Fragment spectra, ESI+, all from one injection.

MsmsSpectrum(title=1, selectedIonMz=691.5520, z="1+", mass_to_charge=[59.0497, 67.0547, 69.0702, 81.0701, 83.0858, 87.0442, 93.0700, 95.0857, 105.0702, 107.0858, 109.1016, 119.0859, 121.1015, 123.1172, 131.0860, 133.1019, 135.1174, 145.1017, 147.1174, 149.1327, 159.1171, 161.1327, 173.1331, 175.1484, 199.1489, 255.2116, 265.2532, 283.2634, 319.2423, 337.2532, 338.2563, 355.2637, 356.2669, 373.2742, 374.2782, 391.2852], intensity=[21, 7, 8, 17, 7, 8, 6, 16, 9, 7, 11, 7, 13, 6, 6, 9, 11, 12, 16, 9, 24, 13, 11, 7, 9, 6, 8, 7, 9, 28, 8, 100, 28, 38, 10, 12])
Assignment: Ranked ion formulas (unconfirmed): C42H75O7+, score 0.87. Top candidate: [M+H]+ of C42H74O7. Under C42H75O7+: main product ions: 391.2852 C24H39O4+, 373.2742 C24H37O3+, 355.2637 C24H35O2+, 337.2532 C24H33O+, 319.2423 C24H31+, 283.2634 C18H35O2+, 265.2532 C18H33O+, 255.2116 C19H27+, 199.1489 C15H19+, 175.1484 C13H19+, 173.1331 C13H17+, 161.1327 C12H17+, 159.1171 C12H15+, 149.1327 C11H17+, 147.1174 C11H15+, 145.1017 C11H13+, 135.1174 C10H15+, 133.1019 C10H13+, 131.0860 C10H11+, 123.1172 C9H15+, 121.1015 C9H13+, 119.0859 C9H11+, 109.1016 C8H13+, 107.0858 C8H11+, 105.0702 C8H9+, 95.0857 C7H11+, 93.0700 C7H9+, 87.0442 C4H7O2+, 83.0858 C6H11+, 81.0701 C6H9+, 69.0702 C5H9+, 67.0547 C5H7+, 59.0497 C3H7O+. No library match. Eluted at 6.0 min.

MsmsSpectrum(title=2, selectedIonMz=618.4734, z="1+", mass_to_charge=[57.0704, 67.0546, 69.0703, 71.0859, 81.0701, 83.0857, 85.1014, 93.0700, 95.0857, 97.1014, 105.0702, 107.0858, 109.1015, 111.1171, 119.0860, 121.1016, 123.1172, 126.0554, 133.1017, 135.1174, 138.0556, 144.0661, 147.1173, 149.1329, 161.1326, 168.0659, 175.1486, 186.0767, 189.1644, 203.1802, 204.0873, 215.1798, 229.0015, 243.2110, 397.3834, 398.3862], intensity=[27, 11, 20, 24, 31, 16, 19, 9, 38, 17, 12, 16, 34, 9, 11, 21, 18, 39, 14, 30, 100, 17, 46, 19, 50, 38, 24, 36, 14, 9, 74, 12, 18, 10, 68, 25], annotation=["C4H9+", "C5H7+", "C5H9+", "C5H11+", "C6H9+", "C6H11+", "C6H13+", "C7H9+", "C7H11+", "C7H13+", "C8H9+", "C8H11+", "C8H13+", "C8H15+", "C9H11+", "C9H13+", "C9H15+", "C6H8NO2+", "C10H13+", "C10H15+", "C7H8NO2+", "C6H10NO3+", "C11H15+", "C11H17+", "C12H17+", "C8H10NO3+", "C13H19+", "C8H12NO4+", "C14H21+", "C15H23+", "C8H14NO5+", "C16H23+", "", "C18H27+", "C29H49+", ""])
Assignment: Ion C37H64NO6+, likely [M+H]+ of C37H63NO6; structure open. Likely class: Steroids and steroid derivatives. Eluted at 6.2 min.
Possible structures for C37H63NO6 [M+H]+ (probability): 21% CCC(CCC(C)C1CCC2C3CC=C4CC(OC5OC(CO)C(O)C(O)C5NC(C)=O)CCC4(C)C3CCC12C)C(C)C; 79% something else

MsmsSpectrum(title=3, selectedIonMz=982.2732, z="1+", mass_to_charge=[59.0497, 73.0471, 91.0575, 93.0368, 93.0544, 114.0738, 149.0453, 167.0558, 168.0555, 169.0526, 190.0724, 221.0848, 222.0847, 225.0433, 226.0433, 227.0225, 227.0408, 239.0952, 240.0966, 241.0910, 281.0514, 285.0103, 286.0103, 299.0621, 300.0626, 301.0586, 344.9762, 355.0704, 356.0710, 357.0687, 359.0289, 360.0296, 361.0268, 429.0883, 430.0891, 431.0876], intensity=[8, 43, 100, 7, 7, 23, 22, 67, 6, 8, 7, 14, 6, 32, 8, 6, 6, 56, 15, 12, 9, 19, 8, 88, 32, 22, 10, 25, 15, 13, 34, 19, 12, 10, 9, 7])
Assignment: Reads as siloxane background ion. Eluted at 6.4 min.

MsmsSpectrum(title=4, selectedIonMz=591.5826, z="1+", mass_to_charge=[307.3112, 308.2953, 309.2987, 309.3263, 310.3111, 311.3141, 325.3217, 326.3253, 327.3377, 591.5831], intensity=[27, 100, 23, 9, 36, 4, 22, 6, 7, 7], annotation=["C20H39N2+", "C20H38NO+", "", "C20H41N2+", "C20H40NO+", "", "C20H41N2O+", "", "C20H43N2O+", "C38H75N2O2+ precursor"])
Assignment: [M+H]+ of C38H74N2O2; a weak lead is N-[2-[[(Z)-octadec-9-enoyl]amino]ethyl]octadecanamide, CCCCCCCCC=CCCCCCCCC(=O)NCCNC(=O)CCCCCCCCCCCCCCCCC or something close to it. Likely class: Fatty Acyls. Eluted at 6.4 min.
Possible structures for C38H74N2O2 [M+H]+ (probability): 62% N-[2-[[(Z)-octadec-9-enoyl]amino]ethyl]octadecanamide, CCCCCCCCC=CCCCCCCCC(=O)NCCNC(=O)CCCCCCCCCCCCCCCCC; 38% something else

MsmsSpectrum(title=5, selectedIonMz=596.6096, z="1+", mass_to_charge=[71.0859, 81.0701, 95.0857, 227.2007, 281.2955, 282.2795, 283.2832, 299.3062, 309.3272, 310.3110, 311.3145, 327.3375, 328.3401, 565.5676, 566.5706], intensity=[6, 6, 7, 15, 37, 90, 19, 28, 32, 100, 21, 18, 6, 20, 8], annotation=["C5H11+", "C6H9+", "C7H11+", "C14H27O2+", "C18H37N2+", "C18H36NO+", "", "C18H39N2O+", "C20H41N2+", "C20H40NO+", "", "C20H43N2O+", "", "C36H73N2O2+ (loss of CH5N)", ""])
Assignment: Ion formula probably C37H78N3O2+. Eluted at 6.5 min.
Possible structures for C37H74N2O2 [M+NH4]+ (probability): 50% N-[2-(heptadecanoylamino)ethyl]octadecanamide, CCCCCCCCCCCCCCCCCC(=O)NCCNC(=O)CCCCCCCCCCCCCCCC; 50% something else

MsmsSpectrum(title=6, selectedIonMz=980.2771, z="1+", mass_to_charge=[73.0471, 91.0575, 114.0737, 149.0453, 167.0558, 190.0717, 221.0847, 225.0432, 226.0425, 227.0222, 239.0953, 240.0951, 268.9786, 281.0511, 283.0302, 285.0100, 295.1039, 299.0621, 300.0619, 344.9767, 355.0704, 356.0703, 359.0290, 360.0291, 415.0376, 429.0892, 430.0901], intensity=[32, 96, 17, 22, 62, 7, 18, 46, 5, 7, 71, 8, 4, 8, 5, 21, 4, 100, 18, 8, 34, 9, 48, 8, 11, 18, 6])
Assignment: Reads as siloxane background ion. Eluted at 6.5 min.

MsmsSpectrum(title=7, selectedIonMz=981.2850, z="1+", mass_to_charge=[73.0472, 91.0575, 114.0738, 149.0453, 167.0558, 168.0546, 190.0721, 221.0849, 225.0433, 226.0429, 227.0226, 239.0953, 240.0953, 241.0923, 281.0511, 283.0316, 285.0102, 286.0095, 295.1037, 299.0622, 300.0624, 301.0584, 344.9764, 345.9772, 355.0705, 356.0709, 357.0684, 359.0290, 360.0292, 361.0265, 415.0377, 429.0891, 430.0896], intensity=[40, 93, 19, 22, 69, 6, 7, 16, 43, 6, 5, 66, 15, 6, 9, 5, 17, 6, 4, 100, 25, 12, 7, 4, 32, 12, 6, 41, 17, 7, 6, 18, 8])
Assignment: Reads as siloxane background ion. Eluted at 6.7 min.

MsmsSpectrum(title=8, selectedIonMz=494.5295, z="1+", mass_to_charge=[57.0704, 62.0766, 69.0702, 71.0859, 81.0701, 85.1013, 89.0598, 95.0427, 95.0855, 97.1015, 107.0857, 109.1015, 123.1170, 133.0865, 155.0109, 187.0371, 196.8853, 251.0471, 270.2794, 300.0796, 308.1126, 309.1157, 364.1754, 365.1793, 421.2408, 432.2713, 453.3345, 466.8383, 494.5302], intensity=[12, 1, 1, 4, 2, 5, 4, 1, 1, 1, 1, 1, 1, 1, 1, 9, 1, 1, 13, 1, 3, 3, 2, 5, 2, 1, 4, 1, 100], annotation=["C4H9+", "", "C5H9+", "C5H11+", "C6H9+", "C6H13+", "", "", "C7H11+", "C7H13+", "C8H11+", "C8H13+", "C9H15+", "", "", "", "", "", "C17H36NO+", "", "", "", "", "", "", "", "", "", "C33H68NO+ precursor"])
Assignment: Ion C33H68NO+, likely [M+H]+ of C33H67NO; structure open. A better scan would help confirm this. Eluted at 6.7 min.

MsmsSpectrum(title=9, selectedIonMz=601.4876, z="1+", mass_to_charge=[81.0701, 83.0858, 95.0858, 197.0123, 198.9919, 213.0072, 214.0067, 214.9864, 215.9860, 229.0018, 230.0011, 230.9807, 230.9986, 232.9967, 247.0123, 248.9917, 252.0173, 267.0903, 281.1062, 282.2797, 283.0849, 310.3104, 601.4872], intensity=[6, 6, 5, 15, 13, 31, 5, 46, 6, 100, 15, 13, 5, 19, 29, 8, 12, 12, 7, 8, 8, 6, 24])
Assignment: Low-mass fragments fit 95.0858 C7H11+, 83.0858 C6H11+, 81.0701 C6H9+. No formula scored well. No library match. Eluted at 6.7 min.

MsmsSpectrum(title=10, selectedIonMz=658.5365, z="1+", mass_to_charge=[57.0704, 59.0497, 60.0449, 69.0703, 71.0859, 81.0701, 83.0858, 85.1014, 88.0395, 89.0599, 95.0857, 97.1013, 106.0502, 109.1016, 111.1172, 116.0346, 121.1017, 123.1173, 135.1173, 145.0613, 171.0144, 173.0105, 237.2217, 238.2250, 266.2482, 285.2432, 294.2432, 295.2469, 312.2540, 313.2579, 330.2650, 381.2758, 382.2790, 399.2857, 400.2902, 623.4998], intensity=[15, 12, 23, 11, 11, 17, 22, 9, 8, 7, 19, 21, 75, 14, 10, 12, 9, 13, 9, 93, 9, 8, 100, 17, 38, 16, 97, 17, 24, 7, 12, 30, 9, 19, 7, 9], annotation=["C4H9+", "C3H7O+", "C2H6NO+", "C5H9+", "C5H11+", "C6H9+", "C6H11+", "C6H13+", "C3H6NO2+", "", "C7H11+", "C7H13+", "C3H8NO3+", "C8H13+", "C8H15+", "C4H6NO3+", "C9H13+", "C9H15+", "C10H15+", "C5H9N2O3+", "", "", "C16H29O+", "", "C17H32NO+", "C17H33O3+", "C18H32NO2+", "", "C18H34NO3+", "", "C18H36NO4+", "", "", "C21H39N2O5+", "", "C36H67N2O6+ (loss of H2O + NH3)"])
Assignment: [M+NH4]+ of C36H68N2O7; a weak lead is CCCCCCCCCCCCCCCCCCC(=O)OC(CCCCC)CCCCCC(=O)NCC(=O)NC(CO)C(=O)O or something close to it. Eluted at 6.7 min.

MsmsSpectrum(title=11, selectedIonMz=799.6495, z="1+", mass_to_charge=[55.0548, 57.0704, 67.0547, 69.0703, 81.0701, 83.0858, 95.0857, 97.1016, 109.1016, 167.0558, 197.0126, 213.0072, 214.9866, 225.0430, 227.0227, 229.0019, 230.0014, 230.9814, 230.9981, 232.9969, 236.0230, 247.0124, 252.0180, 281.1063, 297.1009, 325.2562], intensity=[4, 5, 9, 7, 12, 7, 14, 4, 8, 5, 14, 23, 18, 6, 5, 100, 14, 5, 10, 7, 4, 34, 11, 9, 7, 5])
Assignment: Low-mass fragments fit 109.1016 C8H13+, 95.0857 C7H11+, 83.0858 C6H11+, 81.0701 C6H9+, 69.0703 C5H9+, 67.0547 C5H7+, 57.0704 C4H9+. No formula scored well. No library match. Eluted at 6.8 min.

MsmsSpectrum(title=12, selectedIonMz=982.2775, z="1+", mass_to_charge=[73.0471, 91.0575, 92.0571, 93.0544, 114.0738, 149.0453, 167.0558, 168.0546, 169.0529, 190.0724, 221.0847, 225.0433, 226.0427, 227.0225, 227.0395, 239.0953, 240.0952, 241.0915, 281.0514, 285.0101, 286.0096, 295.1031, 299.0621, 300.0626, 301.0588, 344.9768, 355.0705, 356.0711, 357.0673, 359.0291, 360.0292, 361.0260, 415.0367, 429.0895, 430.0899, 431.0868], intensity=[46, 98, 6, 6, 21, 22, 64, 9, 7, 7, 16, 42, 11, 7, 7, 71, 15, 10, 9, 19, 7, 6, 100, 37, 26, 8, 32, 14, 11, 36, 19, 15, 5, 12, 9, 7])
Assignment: Reads as siloxane background ion. Eluted at 6.9 min.

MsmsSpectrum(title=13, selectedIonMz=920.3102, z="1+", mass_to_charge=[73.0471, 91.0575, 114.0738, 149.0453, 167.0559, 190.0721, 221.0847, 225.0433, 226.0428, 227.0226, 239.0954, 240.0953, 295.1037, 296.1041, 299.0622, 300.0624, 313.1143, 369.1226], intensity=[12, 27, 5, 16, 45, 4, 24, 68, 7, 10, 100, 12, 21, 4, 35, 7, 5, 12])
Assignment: Reads as siloxane background ion. Eluted at 7.0 min.

MsmsSpectrum(title=14, selectedIonMz=399.3625, z="1+", mass_to_charge=[55.0548, 57.0704, 69.0703, 73.0288, 81.0702, 83.0857, 95.0858, 97.0650, 97.1014, 109.0651, 109.1015, 111.1172, 123.0808, 135.1173, 199.0737, 381.3519, 399.3626], intensity=[10, 14, 7, 7, 13, 9, 11, 100, 9, 95, 9, 4, 11, 8, 10, 7, 63], annotation=["C4H7+", "C4H9+", "C5H9+", "", "C6H9+", "C6H11+", "C7H11+", "C6H9O+", "C7H13+", "C7H9O+", "C8H13+", "C8H15+", "C8H11O+", "C10H15+", "", "C28H45+ (loss of H2O)", "C28H47O+ precursor"])
Assignment: Tentatively campest-4-en-3-one, CC(C)C(C)CCC(C)C1CCC2C3CCC4=CC(=O)CCC4(C)C3CCC12C (C28H46O, [M+H]+). Likely class: Steroids and steroid derivatives. Eluted at 7.1 min.
Possible structures for C28H46O [M+H]+ (probability): 66% campest-4-en-3-one, CC(C)C(C)CCC(C)C1CCC2C3CCC4=CC(=O)CCC4(C)C3CCC12C; 3% CCC(C)CCCC(C)C1CCC2C3CCC4=CC(=O)CCC4(C)C3CCC12C; 31% something else

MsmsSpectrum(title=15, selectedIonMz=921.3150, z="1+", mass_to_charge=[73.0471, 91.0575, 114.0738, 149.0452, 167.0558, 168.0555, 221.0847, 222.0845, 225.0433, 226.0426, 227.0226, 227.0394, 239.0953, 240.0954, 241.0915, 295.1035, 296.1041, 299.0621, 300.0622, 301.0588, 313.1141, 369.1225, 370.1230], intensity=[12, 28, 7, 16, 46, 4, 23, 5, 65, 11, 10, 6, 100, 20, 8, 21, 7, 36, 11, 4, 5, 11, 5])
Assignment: Reads as siloxane background ion. Eluted at 7.2 min.

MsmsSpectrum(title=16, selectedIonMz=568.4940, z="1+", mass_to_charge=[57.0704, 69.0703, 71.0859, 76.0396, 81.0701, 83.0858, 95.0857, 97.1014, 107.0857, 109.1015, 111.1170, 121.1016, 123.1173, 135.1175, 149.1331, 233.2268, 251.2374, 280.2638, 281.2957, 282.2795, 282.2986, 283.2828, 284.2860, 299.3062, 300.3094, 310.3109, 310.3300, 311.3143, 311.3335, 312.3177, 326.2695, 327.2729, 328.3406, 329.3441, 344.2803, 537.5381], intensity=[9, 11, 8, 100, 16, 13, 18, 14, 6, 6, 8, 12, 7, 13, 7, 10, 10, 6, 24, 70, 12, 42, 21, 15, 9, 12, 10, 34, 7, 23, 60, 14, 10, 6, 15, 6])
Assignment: Low-mass fragments fit 149.1331 C11H17+, 135.1175 C10H15+, 123.1173 C9H15+, 121.1016 C9H13+, 111.1170 C8H15+, 109.1015 C8H13+, 107.0857 C8H11+, 97.1014 C7H13+, 95.0857 C7H11+, 83.0858 C6H11+, 81.0701 C6H9+, 76.0396 C2H6NO2+, 71.0859 C5H11+, 69.0703 C5H9+, 57.0704 C4H9+. Ranked ion formulas (unconfirmed): C34H66NO5+, score 0.38. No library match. Eluted at 7.3 min.

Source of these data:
Sample origin: Mus musculus
Instrument: Q Exactive
Sample metadata: material: feces
Study: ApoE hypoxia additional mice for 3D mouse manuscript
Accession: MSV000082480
